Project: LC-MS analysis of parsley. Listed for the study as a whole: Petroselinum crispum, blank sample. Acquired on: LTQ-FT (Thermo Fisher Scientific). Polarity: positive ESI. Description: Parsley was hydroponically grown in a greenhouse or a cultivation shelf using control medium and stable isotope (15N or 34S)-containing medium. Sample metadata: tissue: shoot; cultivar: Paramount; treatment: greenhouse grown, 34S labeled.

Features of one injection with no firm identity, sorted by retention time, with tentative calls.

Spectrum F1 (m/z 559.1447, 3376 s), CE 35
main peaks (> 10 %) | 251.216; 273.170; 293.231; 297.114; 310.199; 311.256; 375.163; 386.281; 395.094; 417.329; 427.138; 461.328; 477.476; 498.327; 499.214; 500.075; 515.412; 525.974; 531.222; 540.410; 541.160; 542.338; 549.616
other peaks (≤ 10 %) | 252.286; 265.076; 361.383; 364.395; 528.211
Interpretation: Ion formula probably C27H27O13+. Much of the strong signal is not assigned to this ion.

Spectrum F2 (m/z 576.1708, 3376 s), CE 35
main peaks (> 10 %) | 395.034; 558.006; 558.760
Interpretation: Candidate ion formulas, none certain: C35H25F3N3S+, score 0.16.

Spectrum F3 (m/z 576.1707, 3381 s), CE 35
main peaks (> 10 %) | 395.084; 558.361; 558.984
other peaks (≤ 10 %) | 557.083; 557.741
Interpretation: Candidate ion formulas, none certain: C27H30NO13+, score 0.29.

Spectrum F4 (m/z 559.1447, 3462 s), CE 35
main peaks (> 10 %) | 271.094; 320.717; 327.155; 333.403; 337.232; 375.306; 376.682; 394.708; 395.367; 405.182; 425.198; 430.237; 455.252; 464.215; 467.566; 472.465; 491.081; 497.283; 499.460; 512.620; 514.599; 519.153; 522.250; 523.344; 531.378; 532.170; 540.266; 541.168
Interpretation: Ion formula probably C27H27O13+. Much of the strong signal is not assigned to this ion.

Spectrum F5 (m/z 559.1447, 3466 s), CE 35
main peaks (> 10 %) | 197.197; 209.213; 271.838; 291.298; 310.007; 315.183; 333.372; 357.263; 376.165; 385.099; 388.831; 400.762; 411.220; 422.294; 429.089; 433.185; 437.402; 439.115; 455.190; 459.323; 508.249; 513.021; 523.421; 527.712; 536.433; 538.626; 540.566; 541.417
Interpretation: Ion formula probably C27H27O13+. Much of the strong signal is not assigned to this ion.

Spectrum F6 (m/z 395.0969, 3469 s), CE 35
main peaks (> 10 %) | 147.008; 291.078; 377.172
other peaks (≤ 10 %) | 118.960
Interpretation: Ion formula probably C18H19O10+.

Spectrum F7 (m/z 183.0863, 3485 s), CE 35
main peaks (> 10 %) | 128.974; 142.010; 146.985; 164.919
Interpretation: Ion formula probably C6H15O6+. A better scan would help confirm this. Much of the strong signal is not assigned to this ion.

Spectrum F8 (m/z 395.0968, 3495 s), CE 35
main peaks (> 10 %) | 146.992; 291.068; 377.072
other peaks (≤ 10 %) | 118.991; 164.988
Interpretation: Candidate ion formulas, none certain: C20H16FN4O2S+, score 0.28.

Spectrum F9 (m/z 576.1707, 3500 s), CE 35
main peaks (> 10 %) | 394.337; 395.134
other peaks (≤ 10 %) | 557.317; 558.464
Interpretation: Candidate ion formulas, none certain: C27H30NO13+, score 0.33.

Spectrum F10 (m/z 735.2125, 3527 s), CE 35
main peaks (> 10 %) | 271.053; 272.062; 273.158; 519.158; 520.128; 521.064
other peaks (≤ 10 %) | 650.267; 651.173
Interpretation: Ion formula probably C34H39O18+.

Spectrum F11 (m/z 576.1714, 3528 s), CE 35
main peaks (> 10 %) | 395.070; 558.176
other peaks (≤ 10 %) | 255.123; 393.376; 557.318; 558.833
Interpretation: Candidate ion formulas, none certain: C27H30NO13+, score 0.31.

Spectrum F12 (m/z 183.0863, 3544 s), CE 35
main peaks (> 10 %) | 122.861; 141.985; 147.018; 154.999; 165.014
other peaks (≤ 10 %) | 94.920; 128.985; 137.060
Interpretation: Ion formula probably C6H15O6+. Much of the strong signal is not assigned to this ion.

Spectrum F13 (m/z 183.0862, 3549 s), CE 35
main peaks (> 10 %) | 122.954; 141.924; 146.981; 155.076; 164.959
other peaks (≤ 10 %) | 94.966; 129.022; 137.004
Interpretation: Ion formula probably C6H15O6+. Much of the strong signal is not assigned to this ion.

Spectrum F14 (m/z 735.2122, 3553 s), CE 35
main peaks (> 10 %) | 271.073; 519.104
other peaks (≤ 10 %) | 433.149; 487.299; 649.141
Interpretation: Candidate ion formulas, none certain: C38H41O11P2+, score 0.12.

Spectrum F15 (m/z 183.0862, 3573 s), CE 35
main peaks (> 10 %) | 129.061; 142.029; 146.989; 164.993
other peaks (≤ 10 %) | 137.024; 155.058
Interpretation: Ion formula probably C6H15O6+. Much of the strong signal is not assigned to this ion.
